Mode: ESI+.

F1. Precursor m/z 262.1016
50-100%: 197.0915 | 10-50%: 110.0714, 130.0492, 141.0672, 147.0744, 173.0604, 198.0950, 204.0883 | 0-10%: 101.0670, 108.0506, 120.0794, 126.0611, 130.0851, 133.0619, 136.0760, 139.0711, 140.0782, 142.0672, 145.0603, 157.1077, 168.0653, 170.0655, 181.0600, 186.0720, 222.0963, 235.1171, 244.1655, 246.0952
Tentative composition C9H16N3O6+. A better scan would help confirm this. It comes off at 1.5 min.

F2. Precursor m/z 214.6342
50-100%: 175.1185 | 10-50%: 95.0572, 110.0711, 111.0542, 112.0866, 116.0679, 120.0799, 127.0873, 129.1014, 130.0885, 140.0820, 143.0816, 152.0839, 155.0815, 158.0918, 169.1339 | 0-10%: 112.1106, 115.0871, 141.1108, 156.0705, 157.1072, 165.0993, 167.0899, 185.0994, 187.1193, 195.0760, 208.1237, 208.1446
Unassigned. It comes off at 1.6 min.

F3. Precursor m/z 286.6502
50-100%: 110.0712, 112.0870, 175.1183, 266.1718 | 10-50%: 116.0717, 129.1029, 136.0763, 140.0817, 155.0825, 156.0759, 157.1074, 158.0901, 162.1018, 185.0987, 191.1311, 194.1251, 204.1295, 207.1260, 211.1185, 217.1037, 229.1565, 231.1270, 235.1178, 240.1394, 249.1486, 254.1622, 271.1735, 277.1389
Not annotated. It comes off at 1.6 min.

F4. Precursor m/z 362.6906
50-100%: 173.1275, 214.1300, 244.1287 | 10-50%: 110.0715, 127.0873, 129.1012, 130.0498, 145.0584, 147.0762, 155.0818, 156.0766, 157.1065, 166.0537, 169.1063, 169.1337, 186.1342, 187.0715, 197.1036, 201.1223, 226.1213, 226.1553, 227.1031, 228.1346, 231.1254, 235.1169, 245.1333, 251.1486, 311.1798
Small ions: 147.0762 C5H11N2O3+, 130.0498 C5H8NO3+. It comes off at 1.6 min.

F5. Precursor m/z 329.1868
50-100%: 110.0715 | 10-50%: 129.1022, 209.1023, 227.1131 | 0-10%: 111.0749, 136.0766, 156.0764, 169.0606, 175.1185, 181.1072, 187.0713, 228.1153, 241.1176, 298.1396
Small ions: 129.1022 C6H13N2O+. It comes off at 1.6 min.

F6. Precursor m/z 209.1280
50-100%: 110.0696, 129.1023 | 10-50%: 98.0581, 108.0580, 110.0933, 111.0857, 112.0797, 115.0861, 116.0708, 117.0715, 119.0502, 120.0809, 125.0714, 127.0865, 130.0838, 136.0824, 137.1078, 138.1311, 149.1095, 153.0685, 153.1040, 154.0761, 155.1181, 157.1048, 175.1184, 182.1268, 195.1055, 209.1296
Tentative composition C11H17N2O2+. Much of the strong signal is not assigned to this ion. It comes off at 1.6 min.

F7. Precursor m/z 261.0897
50-100%: 197.0918 [C9H13N2O3+ (CH4OS lost)] | 10-50%: 132.1014 [C6H14NO2+], 141.0656 [C6H9N2O2+] | 0-10%: 198.0960
Likely formula C10H16N2O4S ([M+H]+, ion C10H17N2O4S+). It comes off at 1.7 min.

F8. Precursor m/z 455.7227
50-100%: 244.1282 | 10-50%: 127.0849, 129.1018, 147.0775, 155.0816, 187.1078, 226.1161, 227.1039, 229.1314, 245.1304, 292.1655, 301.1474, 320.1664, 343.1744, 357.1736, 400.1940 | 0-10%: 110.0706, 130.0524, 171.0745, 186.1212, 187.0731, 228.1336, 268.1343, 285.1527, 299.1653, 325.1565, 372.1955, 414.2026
Small ions: 110.0706 C5H8N3+. It comes off at 1.7 min.

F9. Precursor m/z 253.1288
50-100%: 195.1123 [C10H15N2O2+ (CH2N2O lost)], 197.1281 [C10H17N2O2+ (CN2O lost)] | 10-50%: 98.0599 [C5H8NO+], 110.0711 [C5H8N3+], 152.1068 [C9H14NO+], 167.1173 [C9H15N2O+ (C2H2N2O2 lost)], 169.1330 [C9H17N2O+ (C2N2O2 lost)], 196.1160 | 0-10%: 124.1120 [C8H14N+], 125.0708 [C6H9N2O+], 127.0860 [C6H11N2O+], 178.1338 [C10H16N3+ (CHNO3 lost)], 194.1282 [C10H16N3O+ (CHNO2 lost)]
[M+H]+ of C11H16N4O3; a weak lead is Pro-His, O=C(O)C(Cc1cnc[nH]1)NC(=O)C1CCCN1 or something close to it. Class: Carboxylic acids and derivatives. It comes off at 1.7 min.
Chance of each structure for C11H16N4O3 [M+H]+: Pro-His, O=C(O)C(Cc1cnc[nH]1)NC(=O)C1CCCN1, p=39% | Histidylproline, NC(Cc1c[nH]cn1)C(=O)N1CCCC1C(=O)O, p=6% | other, p=55%

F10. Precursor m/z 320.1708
50-100%: 261.1225 [C14H17N2O3+ (CH5N3 lost)] | 10-50%: 136.0753 [C8H10NO+], 216.1014 [C13H14NO2+], 233.1274 [C13H17N2O2+ (C2H5N3O lost)], 262.1260, 320.1710 [precursor] | 0-10%: 98.0600 [C5H8NO+], 107.0495 [C7H7O+], 155.0805 [C7H11N2O2+], 188.1053, 234.1318, 303.1437 [C15H19N4O3+ (NH3 lost)]
[M+H]+ of C15H21N5O3; a weak lead is N=C(N)NCCCC1NC(=O)C(Cc2ccc(O)cc2)NC1=O or something close to it. It comes off at 1.8 min.
Chance of each structure for C15H21N5O3 [M+H]+: N=C(N)NCCCC1NC(=O)C(Cc2ccc(O)cc2)NC1=O, p=67% | other, p=33%

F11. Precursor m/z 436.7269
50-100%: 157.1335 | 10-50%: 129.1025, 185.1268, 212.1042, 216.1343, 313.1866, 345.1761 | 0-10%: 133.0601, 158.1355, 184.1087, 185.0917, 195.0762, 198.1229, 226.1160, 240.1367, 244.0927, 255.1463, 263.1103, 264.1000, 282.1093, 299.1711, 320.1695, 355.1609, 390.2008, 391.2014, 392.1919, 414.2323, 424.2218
Small ions: 157.1335 C8H17N2O+, 129.1025 C6H13N2O+. It comes off at 1.8 min.

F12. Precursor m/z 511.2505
50-100%: 127.0868 [C6H11N2O+], 155.0810 [C7H11N2O2+], 187.1071 [C8H15N2O3+] | 10-50%: 171.0766 [C7H11N2O3+], 244.1278 [C10H18N3O4+], 250.1176 [C12H16N3O3+], 268.1280 [C12H18N3O4+], 325.1492 [C14H21N4O5+], 357.1756 [C15H25N4O6+], 454.2286 [C20H32N5O7+ (C2H3NO lost)], 511.2507 [precursor] | 0-10%: 128.0883, 143.0820 [C6H11N2O2+], 147.0750, 156.0833, 167.0807 [C8H11N2O2+], 188.1099, 211.1068 [C10H15N2O3+], 228.0973 [C9H14N3O4+], 297.1537, 326.1494, 358.1772, 422.2012 [C19H28N5O6+ (C3H7NO2 lost)], 455.2307, 493.2398 [C22H33N6O7+ (H2O lost)]
[M+H]+ of C22H34N6O8; a weak lead is CC(NC(=O)C1CCCN1C(=O)CNC(=O)C1CC(O)CN1C(=O)C1CCCN1C(=O)CN)C(=O)O or something close to it. Class: Polypeptides. It comes off at 1.8 min.
Chance of each structure for C22H34N6O8 [M+H]+: CC(NC(=O)C1CCCN1C(=O)CNC(=O)C1CC(O)CN1C(=O)C1CCCN1C(=O)CN)C(=O)O, p=57% | other, p=43%

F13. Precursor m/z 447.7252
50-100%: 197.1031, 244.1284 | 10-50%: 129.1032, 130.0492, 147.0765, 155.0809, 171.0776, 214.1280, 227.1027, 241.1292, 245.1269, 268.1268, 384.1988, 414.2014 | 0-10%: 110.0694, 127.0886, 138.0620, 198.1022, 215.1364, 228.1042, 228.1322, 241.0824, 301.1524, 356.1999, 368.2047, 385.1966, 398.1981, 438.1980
Small ions: 130.0492 C5H8NO3+. It comes off at 1.8 min.

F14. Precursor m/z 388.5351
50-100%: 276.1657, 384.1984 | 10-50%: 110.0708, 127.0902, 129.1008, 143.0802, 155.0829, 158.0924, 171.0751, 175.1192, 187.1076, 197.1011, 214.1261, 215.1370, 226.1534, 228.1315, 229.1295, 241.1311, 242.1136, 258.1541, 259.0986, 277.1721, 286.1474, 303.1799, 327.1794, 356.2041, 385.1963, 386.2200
Small ions: 110.0708 C5H8N3+. It comes off at 1.9 min.

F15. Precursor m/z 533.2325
50-100%: 533.2330 [precursor] | 10-50%: 462.1938 [C19H29N5NaO7+ (C3H5NO lost)], 463.1964 | 0-10%: 110.0731, 127.0866 [C6H11N2O+], 129.1037, 201.1210 [C7H18N2NaO3+], 249.1022 [C16H13N2O+], 263.1109, 319.1346, 347.1312, 365.1452, 379.1594, 444.1834 [C19H27N5NaO6+ (C3H7NO2 lost)]
Likely CC(NC(=O)C1CCCN1C(=O)CNC(=O)C1CC(O)CN1C(=O)C1CCCN1C(=O)CN)C(=O)O or a close isomer (C22H34N6O8, [M+Na]+). It comes off at 1.9 min.
Chance of each structure for C22H34N6O8 [M+Na]+: CC(NC(=O)C1CCCN1C(=O)CNC(=O)C1CC(O)CN1C(=O)C1CCCN1C(=O)CN)C(=O)O, p=71% | other, p=29%

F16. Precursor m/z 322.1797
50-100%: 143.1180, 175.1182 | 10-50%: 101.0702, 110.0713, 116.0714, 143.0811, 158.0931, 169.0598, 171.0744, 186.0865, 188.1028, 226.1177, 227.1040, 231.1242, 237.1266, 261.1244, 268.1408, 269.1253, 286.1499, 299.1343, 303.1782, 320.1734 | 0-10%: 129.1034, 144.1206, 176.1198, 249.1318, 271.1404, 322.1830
Small ions: 143.1180 C7H15N2O+, 143.0811 C6H11N2O2+, 101.0702 C4H9N2O+. It comes off at 1.9 min.

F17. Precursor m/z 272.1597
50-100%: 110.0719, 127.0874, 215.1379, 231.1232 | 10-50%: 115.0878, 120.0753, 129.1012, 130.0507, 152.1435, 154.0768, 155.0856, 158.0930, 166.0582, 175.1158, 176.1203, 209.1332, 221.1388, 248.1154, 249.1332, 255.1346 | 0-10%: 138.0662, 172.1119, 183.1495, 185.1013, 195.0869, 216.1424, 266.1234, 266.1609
Likely formula C12H21N3O4 ([M+H]+, ion C12H22N3O4+). It comes off at 1.9 min.

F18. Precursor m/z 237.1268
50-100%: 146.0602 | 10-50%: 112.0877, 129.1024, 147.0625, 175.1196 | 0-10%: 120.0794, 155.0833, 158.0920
Small ions: 129.1024 C6H13N2O+. It comes off at 1.9 min.

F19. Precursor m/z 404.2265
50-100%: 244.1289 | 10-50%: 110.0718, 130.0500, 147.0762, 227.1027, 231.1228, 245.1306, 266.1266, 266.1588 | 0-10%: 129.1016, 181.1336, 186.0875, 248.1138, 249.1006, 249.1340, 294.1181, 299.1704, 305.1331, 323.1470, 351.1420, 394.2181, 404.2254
Small ions: 147.0762 C5H11N2O3+, 130.0500 C5H8NO3+. It comes off at 2.0 min.

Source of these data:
Source: Cutibacterium acnes
Instrument: maXis
Material: culture supernatant XAD16 extract
Medium: BHI liquid medium
Treatment: monoculture
Strain: KPA171202
Setting: anaerobic culture
Method: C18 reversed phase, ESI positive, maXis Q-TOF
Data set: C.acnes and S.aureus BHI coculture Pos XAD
